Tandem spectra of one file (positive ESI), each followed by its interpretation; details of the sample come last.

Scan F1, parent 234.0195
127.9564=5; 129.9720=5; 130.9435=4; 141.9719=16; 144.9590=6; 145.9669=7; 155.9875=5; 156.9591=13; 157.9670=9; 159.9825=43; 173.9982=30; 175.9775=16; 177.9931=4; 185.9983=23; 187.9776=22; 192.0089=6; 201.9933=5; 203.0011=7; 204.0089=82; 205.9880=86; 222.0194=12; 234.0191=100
Likely inorganic or metal-containing ion. Estimated probability 0.80. Eluted at 6 s.

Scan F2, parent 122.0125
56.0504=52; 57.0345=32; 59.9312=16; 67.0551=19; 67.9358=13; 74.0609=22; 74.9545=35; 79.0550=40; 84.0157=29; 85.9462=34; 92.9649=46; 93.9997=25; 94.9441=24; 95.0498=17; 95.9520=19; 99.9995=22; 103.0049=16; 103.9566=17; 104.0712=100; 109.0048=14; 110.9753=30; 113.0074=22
Fragments with one fitting formula: 57.0345 C3H5O+. Eluted at 6 s.

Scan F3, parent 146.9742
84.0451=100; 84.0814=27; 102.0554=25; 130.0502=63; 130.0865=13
No annotation. Eluted at 6 s.

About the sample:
Source: Mus musculus
MS platform: Q-Exactive
Study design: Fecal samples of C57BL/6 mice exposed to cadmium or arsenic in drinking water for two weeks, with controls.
Medium: drinking water
Method: nanoLC Q-Exactive positive DDA
Strain: C57BL/6
Time: 2 weeks exposure
Material: feces
Study: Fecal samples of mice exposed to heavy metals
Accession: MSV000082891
